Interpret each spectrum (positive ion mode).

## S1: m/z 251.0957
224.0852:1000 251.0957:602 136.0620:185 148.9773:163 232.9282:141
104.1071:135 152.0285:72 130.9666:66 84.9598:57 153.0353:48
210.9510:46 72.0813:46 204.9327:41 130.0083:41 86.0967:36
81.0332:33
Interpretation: Losses from the precursor: HCN to 224.0852. Ranked ion formulas (unconfirmed): C11H15N4OS+ 0.38. Retention time: 0.6 min.

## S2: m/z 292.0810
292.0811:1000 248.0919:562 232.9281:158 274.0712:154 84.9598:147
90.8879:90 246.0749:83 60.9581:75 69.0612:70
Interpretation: Losses from the precursor: H2O to 274.0712, CO2 to 248.0919, CH2O2 to 246.0749. Fragment formulas: 274.0712 C14H12NO5+, 248.0919 C13H14NO4+, 246.0749 C13H12NO4+. Tentative composition C14H14NO6+. Confidence 0.62. Retention time: 1.4 min.

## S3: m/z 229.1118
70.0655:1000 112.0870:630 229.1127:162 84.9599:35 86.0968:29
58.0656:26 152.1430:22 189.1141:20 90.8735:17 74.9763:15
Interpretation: Ranked ion formulas (unconfirmed): C9H17N4OS+ 0.71. If right, neutral C9H16N4OS, [M+H]+. If C9H17N4OS+: peaks explained: 112.0870 C5H10N3+, 70.0655 C4H8N+. Retention time: 1.5 min.

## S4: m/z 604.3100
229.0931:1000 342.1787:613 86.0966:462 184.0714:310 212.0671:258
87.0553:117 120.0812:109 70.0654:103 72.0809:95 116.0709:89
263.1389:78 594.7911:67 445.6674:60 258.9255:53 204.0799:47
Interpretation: Small ions: 120.0812 C8H10N+, 87.0553 C3H7N2O+, 86.0966 C5H12N+, 72.0809 C4H10N+, 70.0654 C4H8N+. Retention time: 2.2 min.

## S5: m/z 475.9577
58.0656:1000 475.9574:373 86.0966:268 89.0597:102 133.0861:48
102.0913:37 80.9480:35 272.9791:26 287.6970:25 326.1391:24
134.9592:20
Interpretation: Small ions: 89.0597 C4H9O2+, 86.0966 C5H12N+, 58.0656 C3H8N+. Commonly read as 86.0966 (leucine or isoleucine immonium), though other structures fit. Retention time: 2.3 min.

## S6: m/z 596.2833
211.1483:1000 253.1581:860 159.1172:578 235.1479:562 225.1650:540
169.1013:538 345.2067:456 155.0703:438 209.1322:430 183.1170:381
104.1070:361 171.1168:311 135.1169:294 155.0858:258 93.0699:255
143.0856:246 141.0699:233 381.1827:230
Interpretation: Small ions: 171.1168 C13H15+, 169.1013 C13H13+, 159.1172 C12H15+, 135.1169 C10H15+, 104.1070 C5H14NO+. Commonly read as 104.1070 (choline), though other structures fit. Retention time: 3.2 min.

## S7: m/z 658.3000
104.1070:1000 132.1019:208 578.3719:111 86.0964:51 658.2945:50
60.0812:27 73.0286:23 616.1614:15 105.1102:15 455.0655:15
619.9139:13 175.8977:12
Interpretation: Small ions: 104.1070 C5H14NO+, 86.0964 C5H12N+. Commonly read as 104.1070 (choline), though other structures fit. Ranked ion formulas (unconfirmed): C38H44NO9+ 0.37. Retention time: 3.8 min.

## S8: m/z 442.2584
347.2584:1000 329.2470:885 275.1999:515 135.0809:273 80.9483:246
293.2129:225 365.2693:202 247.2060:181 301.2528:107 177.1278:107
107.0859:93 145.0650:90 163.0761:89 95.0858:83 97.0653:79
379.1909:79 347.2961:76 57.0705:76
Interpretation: Peaks explained: 329.2470 C22H33O2+, 275.1999 C18H27O2+. Tentative composition C26H36NO5+. Confidence 0.59. Retention time: 4.0 min.

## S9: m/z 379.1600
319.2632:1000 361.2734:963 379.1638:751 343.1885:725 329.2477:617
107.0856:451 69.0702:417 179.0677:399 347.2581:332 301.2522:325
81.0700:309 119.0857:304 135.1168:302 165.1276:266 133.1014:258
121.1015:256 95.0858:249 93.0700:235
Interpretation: Small ions: 135.1168 C10H15+, 119.0857 C9H11+, 107.0856 C8H11+, 81.0700 C6H9+, 69.0702 C5H9+. Retention time: 4.2 min.

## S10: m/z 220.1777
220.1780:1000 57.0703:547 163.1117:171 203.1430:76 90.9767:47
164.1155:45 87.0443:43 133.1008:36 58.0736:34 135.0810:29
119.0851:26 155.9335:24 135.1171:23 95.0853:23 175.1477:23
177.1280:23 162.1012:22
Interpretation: Ion C15H23O+, likely [M+H]+ of C15H22O; structure open. What was isolated is the M+1 isotope of that ion. Confidence 0.88. Retention time: 4.6 min.

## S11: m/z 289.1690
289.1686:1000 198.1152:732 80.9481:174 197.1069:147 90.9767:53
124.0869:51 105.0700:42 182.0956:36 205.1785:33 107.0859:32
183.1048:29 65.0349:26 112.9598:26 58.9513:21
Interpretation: Main product ions: 197.1069 C13H13N2+, 182.0956 C13H12N+, 107.0859 C8H11+, 105.0700 C8H9+. Tentatively DTPD, Cc1ccccc1Nc1ccc(Nc2ccccc2C)cc1 (C20H20N2, [M+H]+). Class: Benzene and substituted derivatives. Confidence 0.63. Retention time: 4.8 min.
Candidates for C20H20N2 [M+H]+, with the chance of each: DTPD, Cc1ccccc1Nc1ccc(Nc2ccccc2C)cc1, p=0.63; 1-N,4-N-bis(4-methylphenyl)benzene-1,4-diamine, Cc1ccc(Nc2ccc(Nc3ccc(C)cc3)cc2)cc1, p=0.08; 1-N,4-N-bis(3-methylphenyl)benzene-1,4-diamine, Cc1cccc(Nc2ccc(Nc3cccc(C)c3)cc2)c1, p=0.03; something else, p=0.26

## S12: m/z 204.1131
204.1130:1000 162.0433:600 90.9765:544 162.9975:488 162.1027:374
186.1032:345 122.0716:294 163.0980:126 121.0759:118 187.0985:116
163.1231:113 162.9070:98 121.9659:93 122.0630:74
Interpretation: Losses from the precursor: H2O to 186.1032, C2H2O to 162.1027. Tentative composition C11H14N3O+. The call may need more than this one scan. Retention time: 8.1 min.

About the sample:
Source given for the study: environmental samples
MS platform: Q Exactive
Preparation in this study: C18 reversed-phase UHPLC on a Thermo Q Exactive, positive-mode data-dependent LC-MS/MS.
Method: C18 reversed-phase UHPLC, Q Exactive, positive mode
Data set: EMP 500 Metabolomics
